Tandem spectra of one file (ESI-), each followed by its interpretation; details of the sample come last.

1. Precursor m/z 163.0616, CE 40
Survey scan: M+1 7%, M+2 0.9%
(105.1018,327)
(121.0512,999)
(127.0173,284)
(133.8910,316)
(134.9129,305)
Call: Neutral losses: C2H2O to 121.0512. Ion formula C7H7N4O-; adduct and structure open. A better scan would help confirm this. It comes off at 0.4 min.

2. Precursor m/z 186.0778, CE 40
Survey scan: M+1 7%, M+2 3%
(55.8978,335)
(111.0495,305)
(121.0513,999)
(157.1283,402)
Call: Ion formula C9H8N5-; adduct and structure open. A better scan would help confirm this. Much of the strong signal is not assigned to this ion. It comes off at 0.5 min.

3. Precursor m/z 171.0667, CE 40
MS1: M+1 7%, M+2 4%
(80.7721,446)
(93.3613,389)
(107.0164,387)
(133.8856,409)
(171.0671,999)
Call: Ion formula C9H7N4-; adduct and structure open. A better scan would help confirm this. Much of the strong signal is not assigned to this ion. It comes off at 0.7 min.

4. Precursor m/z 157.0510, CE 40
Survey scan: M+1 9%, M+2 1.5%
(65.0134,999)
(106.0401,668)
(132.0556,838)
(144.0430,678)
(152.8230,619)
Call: Ion formula probably C8H5N4-. A better scan would help confirm this. It comes off at 0.7 min.

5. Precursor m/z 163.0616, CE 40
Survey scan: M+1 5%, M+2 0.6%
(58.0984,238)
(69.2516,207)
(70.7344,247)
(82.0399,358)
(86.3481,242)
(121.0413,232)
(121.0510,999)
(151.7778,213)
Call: Neutral losses: C2H2O to 121.0510. Ion formula C7H7N4O-; adduct and structure open. A better scan would help confirm this. It comes off at 1.7 min.

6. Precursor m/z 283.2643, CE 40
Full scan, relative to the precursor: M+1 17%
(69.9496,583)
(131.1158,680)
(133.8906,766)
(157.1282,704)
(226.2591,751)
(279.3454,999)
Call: Ion formula probably C18H35O2-. A better scan would help confirm this. Much of the strong signal is not assigned to this ion. It comes off at 2.5 min.

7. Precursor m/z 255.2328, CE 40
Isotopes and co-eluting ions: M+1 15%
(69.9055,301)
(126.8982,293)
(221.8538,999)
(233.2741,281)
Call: Ion formula probably C16H31O2-. Much of the strong signal is not assigned to this ion. It comes off at 2.6 min.

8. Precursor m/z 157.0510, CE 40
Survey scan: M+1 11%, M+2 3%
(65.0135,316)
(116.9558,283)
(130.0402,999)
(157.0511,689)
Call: Neutral losses: HCN to 130.0402. Ion formula probably C8H5N4-. A better scan would help confirm this. It comes off at 2.6 min.

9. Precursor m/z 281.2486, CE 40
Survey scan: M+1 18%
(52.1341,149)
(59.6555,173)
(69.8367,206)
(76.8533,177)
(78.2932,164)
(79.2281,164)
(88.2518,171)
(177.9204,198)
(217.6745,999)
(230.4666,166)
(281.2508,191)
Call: Ion formula probably C18H33O2-. A better scan would help confirm this. Much of the strong signal is not assigned to this ion. It comes off at 2.6 min.

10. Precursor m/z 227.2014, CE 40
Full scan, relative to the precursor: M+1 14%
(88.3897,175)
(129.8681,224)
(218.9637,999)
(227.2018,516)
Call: Ion formula C14H27O2-; adduct and structure open. A better scan would help confirm this. Much of the strong signal is not assigned to this ion. It comes off at 2.7 min.

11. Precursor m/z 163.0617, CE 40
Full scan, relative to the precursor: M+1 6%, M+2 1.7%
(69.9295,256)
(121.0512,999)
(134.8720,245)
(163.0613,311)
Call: Neutral losses: C2H2O to 121.0512. Ion formula C7H7N4O-; adduct and structure open. A better scan would help confirm this. It comes off at 3.0 min.

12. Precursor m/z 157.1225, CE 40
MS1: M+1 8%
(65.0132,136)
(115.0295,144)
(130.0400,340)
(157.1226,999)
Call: Ion C9H17O2-, likely [M-H]- of C9H18O2; structure open. It comes off at 3.0 min.

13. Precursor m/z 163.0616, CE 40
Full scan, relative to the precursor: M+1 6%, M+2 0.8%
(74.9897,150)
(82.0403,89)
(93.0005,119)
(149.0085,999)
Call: Ion formula C7H7N4O-; adduct and structure open. A better scan would help confirm this. Much of the strong signal is not assigned to this ion. It comes off at 3.0 min.

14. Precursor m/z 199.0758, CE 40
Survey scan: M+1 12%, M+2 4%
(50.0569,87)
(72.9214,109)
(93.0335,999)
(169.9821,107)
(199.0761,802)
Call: Ion formula probably C13H11O2-. It comes off at 3.2 min.

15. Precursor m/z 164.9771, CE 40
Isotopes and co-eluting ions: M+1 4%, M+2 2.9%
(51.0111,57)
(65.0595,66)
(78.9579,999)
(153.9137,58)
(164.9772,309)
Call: Reads as inorganic or metal-containing ion. Estimated probability 0.65. It comes off at 3.4 min.

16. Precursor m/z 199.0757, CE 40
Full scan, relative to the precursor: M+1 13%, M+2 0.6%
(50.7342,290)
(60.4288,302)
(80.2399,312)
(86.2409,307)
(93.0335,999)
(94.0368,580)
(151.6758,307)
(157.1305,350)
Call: Ion formula C13H11O2-; adduct and structure open. A better scan would help confirm this. Much of the strong signal is not assigned to this ion. It comes off at 3.4 min.

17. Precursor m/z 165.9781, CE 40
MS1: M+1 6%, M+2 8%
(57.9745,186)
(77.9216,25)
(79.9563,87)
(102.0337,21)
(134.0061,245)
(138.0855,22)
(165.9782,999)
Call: Ion formula C7H4NS2-; adduct and structure open. A better scan would help confirm this. It comes off at 3.9 min.

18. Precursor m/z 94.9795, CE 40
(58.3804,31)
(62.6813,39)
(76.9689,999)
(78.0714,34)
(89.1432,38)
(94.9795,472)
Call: Reads as inorganic or metal-containing ion. Estimated probability 0.80. It comes off at 4.0 min.

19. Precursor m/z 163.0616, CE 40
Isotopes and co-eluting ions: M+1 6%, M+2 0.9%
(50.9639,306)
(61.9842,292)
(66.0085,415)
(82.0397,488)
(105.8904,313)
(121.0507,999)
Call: Neutral losses: C2H2O to 121.0507. Ion formula C7H7N4O-; adduct and structure open. A better scan would help confirm this. It comes off at 4.2 min.

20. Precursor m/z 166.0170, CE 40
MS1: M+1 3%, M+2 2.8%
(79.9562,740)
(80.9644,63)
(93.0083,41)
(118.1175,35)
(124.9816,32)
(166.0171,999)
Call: Reads as inorganic or metal-containing ion. Estimated probability 0.65. It comes off at 5.4 min.

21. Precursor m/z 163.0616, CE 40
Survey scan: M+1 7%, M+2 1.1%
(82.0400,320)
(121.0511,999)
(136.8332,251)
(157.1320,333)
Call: Neutral losses: C2H2O to 121.0511. Ion formula C7H7N4O-; adduct and structure open. A better scan would help confirm this. It comes off at 5.5 min.

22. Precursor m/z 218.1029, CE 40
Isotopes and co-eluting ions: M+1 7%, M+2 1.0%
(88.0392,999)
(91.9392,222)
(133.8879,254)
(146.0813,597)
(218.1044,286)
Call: Ion C9H16NO5-, likely [M-H]- of C9H17NO5; structure open. It comes off at 5.9 min.

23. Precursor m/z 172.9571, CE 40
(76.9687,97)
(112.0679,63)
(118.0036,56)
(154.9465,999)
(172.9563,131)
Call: Reads as inorganic or metal-containing ion. A better scan would help confirm this. Estimated probability 0.78. It comes off at 6.4 min.

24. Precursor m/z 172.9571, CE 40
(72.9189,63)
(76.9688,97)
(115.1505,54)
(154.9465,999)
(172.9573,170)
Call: Reads as inorganic or metal-containing ion. Estimated probability 0.65. It comes off at 7.9 min.

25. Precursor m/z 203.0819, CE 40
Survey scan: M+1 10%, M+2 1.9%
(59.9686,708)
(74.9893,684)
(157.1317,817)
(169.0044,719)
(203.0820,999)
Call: Ion formula probably C11H11N2O2-. Much of the strong signal is not assigned to this ion. It comes off at 8.0 min.

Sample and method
Instrument: Thermo Q Exactive Orbitrap
Run type: medium control
Material: DMEM with 10% fetal bovine serum
Sample: group: VEH; chromatography: HILIC; SeQuant ZIC-pHILIC 5um polymer, 150x2.1mm
Study: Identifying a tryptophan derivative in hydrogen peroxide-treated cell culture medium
